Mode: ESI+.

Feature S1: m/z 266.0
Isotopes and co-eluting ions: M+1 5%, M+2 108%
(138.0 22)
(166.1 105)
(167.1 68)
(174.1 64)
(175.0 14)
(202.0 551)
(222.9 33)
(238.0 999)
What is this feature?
Reads as inorganic or metal-containing ion. Observed at 56.2 min. CE 35.

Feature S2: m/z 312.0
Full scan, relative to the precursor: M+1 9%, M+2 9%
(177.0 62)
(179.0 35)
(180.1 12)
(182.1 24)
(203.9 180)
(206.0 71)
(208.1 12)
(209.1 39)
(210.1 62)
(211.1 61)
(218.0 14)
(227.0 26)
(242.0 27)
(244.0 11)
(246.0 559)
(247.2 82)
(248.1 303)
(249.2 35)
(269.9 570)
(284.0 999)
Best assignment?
Reads as inorganic or metal-containing ion. This scan alone may not settle the call. Observed at 56.7 min. CE 35.

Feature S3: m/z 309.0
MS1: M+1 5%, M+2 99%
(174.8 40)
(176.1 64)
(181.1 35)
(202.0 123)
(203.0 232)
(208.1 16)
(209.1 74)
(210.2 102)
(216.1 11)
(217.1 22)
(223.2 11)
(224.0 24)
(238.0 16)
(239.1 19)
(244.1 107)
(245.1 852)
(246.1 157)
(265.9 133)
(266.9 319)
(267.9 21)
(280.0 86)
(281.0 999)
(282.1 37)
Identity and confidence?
Reads as siloxane background ion. This scan alone may not settle the call. Observed at 56.9 min. CE 35.

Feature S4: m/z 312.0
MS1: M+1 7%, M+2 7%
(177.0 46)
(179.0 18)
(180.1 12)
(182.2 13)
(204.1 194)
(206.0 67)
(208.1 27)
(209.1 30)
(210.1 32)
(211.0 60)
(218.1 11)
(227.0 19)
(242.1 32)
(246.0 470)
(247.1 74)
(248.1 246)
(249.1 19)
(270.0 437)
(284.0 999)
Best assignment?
Reads as inorganic or metal-containing ion. This scan alone may not settle the call. Observed at 55.8 min. CE 35.

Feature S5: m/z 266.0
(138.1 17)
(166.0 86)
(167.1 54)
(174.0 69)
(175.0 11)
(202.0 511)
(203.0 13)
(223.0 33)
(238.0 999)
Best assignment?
Reads as inorganic or metal-containing ion. This scan alone may not settle the call. Observed at 56.9 min. CE 35.

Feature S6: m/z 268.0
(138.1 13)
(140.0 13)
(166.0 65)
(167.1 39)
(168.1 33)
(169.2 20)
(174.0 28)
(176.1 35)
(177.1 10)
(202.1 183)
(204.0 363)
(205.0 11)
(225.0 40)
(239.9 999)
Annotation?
Reads as inorganic or metal-containing ion. This scan alone may not settle the call. Observed at 56.8 min. CE 35.

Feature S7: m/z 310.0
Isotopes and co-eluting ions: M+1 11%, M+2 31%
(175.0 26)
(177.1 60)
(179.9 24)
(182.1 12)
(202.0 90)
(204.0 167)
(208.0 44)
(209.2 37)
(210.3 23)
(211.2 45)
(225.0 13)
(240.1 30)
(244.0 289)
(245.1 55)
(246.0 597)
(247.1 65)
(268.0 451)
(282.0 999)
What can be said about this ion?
Reads as inorganic or metal-containing ion. This scan alone may not settle the call. Observed at 55.8 min. CE 35.

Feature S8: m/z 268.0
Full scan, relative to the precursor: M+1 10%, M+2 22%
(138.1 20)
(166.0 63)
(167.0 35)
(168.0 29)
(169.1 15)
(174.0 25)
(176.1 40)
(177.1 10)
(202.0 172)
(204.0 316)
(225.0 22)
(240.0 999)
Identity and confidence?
Reads as inorganic or metal-containing ion. This scan alone may not settle the call. Observed at 56.4 min. CE 35.

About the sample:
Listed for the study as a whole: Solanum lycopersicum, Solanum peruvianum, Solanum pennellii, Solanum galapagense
MS platform: LTQ-FT (Thermo Fisher Scientific)
This injection: cultivar: LA1589; tissue: fruit; organism: Solanum pimpinellifolium
Project: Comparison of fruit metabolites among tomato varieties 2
